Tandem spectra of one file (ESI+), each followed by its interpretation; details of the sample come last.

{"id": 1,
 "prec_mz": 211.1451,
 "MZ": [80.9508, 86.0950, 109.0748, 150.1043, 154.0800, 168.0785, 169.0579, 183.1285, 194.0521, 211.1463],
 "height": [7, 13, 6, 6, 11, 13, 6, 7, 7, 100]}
No annotation. Elutes at 6.6 min.

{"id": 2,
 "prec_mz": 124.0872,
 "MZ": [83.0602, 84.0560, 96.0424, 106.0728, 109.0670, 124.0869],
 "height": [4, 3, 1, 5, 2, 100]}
The ion is C6H10N3+. Elutes at 7.0 min.

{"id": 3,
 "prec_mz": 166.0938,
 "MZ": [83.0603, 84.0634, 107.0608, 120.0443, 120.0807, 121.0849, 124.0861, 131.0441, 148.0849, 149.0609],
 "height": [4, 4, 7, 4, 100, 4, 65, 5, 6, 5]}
By mass alone: 124.0861 C6H10N3+. Elutes at 8.0 min.

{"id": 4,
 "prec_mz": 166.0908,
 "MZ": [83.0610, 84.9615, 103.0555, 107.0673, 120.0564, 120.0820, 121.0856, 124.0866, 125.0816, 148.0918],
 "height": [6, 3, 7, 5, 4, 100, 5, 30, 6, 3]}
Unknown. Elutes at 7.0 min.

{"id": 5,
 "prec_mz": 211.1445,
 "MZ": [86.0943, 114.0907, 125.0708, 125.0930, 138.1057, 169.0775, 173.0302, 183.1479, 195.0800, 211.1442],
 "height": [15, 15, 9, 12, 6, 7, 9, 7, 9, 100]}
The ion is C11H19N2O2+. Elutes at 6.6 min.

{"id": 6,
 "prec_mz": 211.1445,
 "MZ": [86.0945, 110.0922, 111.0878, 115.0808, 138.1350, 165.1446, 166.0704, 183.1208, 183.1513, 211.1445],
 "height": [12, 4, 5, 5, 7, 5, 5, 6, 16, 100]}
Likely formula C11H18N2O2 ([M+H]+, ion C11H19N2O2+). Elutes at 6.6 min.

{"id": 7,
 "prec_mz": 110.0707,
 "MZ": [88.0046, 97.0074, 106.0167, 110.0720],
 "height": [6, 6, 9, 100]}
Likely formula C5H7N3 ([M+H]+, ion C5H8N3+). Elutes at 8.1 min.

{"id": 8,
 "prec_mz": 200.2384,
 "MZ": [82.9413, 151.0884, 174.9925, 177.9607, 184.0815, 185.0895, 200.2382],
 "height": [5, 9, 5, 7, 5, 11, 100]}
Ion formula probably C13H30N+. Elutes at 7.7 min.

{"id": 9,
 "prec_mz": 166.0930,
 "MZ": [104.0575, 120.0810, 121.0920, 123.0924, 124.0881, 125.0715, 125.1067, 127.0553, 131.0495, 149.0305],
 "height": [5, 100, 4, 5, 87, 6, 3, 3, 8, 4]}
Unknown. Elutes at 7.5 min.

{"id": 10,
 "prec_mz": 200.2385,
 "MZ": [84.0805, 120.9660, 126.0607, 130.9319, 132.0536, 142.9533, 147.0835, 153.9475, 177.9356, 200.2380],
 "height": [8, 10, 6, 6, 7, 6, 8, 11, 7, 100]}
Ion formula probably C13H30N+. A better scan would help confirm this. Elutes at 7.8 min.

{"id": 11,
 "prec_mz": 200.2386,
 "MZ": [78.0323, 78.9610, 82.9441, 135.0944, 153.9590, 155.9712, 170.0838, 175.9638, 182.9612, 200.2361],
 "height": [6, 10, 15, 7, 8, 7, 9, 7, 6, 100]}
The ion is C13H30N+. A better scan would help confirm this. Elutes at 7.8 min.

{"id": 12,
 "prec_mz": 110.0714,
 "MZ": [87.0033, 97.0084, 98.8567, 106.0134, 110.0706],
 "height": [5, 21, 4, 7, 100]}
Likely formula C5H7N3 ([M+H]+, ion C5H8N3+). Elutes at 8.3 min.

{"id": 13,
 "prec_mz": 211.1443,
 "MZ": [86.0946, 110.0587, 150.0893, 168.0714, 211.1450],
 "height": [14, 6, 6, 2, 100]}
Likely formula C11H18N2O2 ([M+H]+, ion C11H19N2O2+). Elutes at 7.7 min.

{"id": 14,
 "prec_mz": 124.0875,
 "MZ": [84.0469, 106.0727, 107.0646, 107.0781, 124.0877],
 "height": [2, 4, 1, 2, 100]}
Likely formula C6H9N3 ([M+H]+, ion C6H10N3+). Elutes at 6.7 min.

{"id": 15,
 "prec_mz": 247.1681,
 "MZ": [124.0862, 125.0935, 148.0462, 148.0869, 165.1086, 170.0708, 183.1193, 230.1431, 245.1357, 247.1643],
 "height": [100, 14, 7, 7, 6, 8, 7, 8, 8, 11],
 "ann": ["C6H10N3+", "", "", "C8H10N3+ (C4H9N3 lost)", "", "", "", "", "", "C12H19N6+ (precursor)"]}
The ion is C12H19N6+. A better scan would help confirm this. (p = 0.96). Elutes at 8.1 min.

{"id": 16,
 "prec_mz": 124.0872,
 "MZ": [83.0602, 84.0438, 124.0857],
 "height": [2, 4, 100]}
The ion is C6H10N3+. A better scan would help confirm this. Elutes at 6.8 min.

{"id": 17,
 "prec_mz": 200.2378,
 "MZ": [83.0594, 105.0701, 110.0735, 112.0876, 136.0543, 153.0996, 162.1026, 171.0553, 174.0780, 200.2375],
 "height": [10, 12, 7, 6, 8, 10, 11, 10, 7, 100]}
Ion formula probably C13H30N+. Elutes at 7.8 min.

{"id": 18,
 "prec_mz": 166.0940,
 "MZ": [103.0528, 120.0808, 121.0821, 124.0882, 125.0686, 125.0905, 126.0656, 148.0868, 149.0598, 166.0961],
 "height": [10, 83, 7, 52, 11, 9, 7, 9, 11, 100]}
Unknown. Elutes at 8.1 min.

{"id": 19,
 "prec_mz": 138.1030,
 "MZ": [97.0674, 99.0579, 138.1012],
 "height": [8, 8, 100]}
Ion formula probably C7H12N3+. A better scan would help confirm this. Elutes at 8.3 min.

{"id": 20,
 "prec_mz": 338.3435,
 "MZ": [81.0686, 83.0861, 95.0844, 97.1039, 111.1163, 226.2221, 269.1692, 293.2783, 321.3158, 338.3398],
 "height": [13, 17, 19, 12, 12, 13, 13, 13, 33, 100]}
A weak lead: FA 22:1 amide, C22H43NO, [M+H]+. Elutes at 7.9 min.

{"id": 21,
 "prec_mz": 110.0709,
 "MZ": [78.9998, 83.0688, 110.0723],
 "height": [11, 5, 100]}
The ion is C5H8N3+. A better scan would help confirm this. Elutes at 8.3 min.

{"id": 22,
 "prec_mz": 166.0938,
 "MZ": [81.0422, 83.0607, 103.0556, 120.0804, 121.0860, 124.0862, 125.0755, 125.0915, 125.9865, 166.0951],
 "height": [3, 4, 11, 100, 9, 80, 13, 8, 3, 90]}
By mass alone: 124.0862 C6H10N3+. Elutes at 8.1 min.

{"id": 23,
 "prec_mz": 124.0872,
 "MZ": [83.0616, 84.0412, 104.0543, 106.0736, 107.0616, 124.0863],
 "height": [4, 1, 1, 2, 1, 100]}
The ion is C6H10N3+. A better scan would help confirm this. Elutes at 6.7 min.

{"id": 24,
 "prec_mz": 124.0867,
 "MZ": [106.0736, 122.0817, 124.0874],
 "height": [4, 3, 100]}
Ion formula probably C6H10N3+. A better scan would help confirm this. Elutes at 6.4 min.

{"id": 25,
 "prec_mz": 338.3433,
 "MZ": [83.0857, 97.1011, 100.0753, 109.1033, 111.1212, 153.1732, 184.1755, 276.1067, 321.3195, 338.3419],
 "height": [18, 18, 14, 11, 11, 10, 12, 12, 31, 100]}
The ion is C22H44NO+. Elutes at 7.9 min.

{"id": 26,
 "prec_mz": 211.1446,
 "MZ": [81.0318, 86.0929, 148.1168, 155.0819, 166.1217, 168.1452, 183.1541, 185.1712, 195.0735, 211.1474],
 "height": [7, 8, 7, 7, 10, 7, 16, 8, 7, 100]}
Neutral losses: CH3NO to 166.1217, C4H8 to 155.0819. Elutes at 7.1 min.

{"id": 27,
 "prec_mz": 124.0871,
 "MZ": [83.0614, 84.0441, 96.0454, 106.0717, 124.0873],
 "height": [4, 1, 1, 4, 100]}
The ion is C6H10N3+. Elutes at 6.3 min.

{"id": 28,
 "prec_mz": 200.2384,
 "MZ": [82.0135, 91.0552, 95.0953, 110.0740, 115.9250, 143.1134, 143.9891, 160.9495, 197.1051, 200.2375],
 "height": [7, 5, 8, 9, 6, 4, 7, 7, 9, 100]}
Ion formula probably C13H30N+. A better scan would help confirm this. Elutes at 7.8 min.

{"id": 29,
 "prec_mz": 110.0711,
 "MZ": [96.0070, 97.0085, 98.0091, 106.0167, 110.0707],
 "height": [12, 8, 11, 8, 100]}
Ion formula probably C5H8N3+. Elutes at 8.2 min.

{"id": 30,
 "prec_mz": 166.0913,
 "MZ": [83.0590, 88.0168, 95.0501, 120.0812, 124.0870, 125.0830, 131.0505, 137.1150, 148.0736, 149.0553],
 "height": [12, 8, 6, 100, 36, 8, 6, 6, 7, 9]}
No annotation. Elutes at 5.9 min.

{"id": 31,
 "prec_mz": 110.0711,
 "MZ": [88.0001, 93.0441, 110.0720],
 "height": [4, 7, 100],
 "ann": ["", "C5H5N2+ (NH3 lost)", "C5H8N3+ (precursor)"]}
Likely formula C5H7N3 ([M+H]+, ion C5H8N3+). A better scan would help confirm this. (p = 0.88). Elutes at 8.3 min.
Possible structures for C5H7N3 [M+H]+ (probability): 3,4-diaminopyridine, N=c1cc[nH]cc1N (35%); 2-amino-4-methylpyrimidine, Cc1ccnc(N)n1 (8%); Brunfelsamidine, [H]N=C(N)c1cc[nH]c1 (4%); none of these (53%)

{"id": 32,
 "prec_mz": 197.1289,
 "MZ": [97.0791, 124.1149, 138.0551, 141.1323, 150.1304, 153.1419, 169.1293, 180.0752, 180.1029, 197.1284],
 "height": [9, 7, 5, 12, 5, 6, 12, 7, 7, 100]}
Likely formula C10H16N2O2 ([M+H]+, ion C10H17N2O2+). Elutes at 6.4 min.

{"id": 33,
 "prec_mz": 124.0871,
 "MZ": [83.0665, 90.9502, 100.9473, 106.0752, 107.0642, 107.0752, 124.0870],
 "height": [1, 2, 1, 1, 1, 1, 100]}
Ion formula probably C6H10N3+. Elutes at 6.9 min.

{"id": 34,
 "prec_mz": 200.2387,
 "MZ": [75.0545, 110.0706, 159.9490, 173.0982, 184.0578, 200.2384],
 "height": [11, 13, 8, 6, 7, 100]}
Ion formula probably C13H30N+. Elutes at 7.6 min.

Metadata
Sample origin: Escherichia coli
Mass spectrometer: maXis 4G
Preparation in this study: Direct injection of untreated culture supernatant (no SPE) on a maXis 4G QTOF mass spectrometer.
Method: direct injection, maXis 4G
Setting: American Gut bloom isolates
Material: culture supernatant
Extract: untreated, no SPE
Project: AMG Bloom Attack untreated supernatant
Tags: bloom, bacteria, cultures
Repository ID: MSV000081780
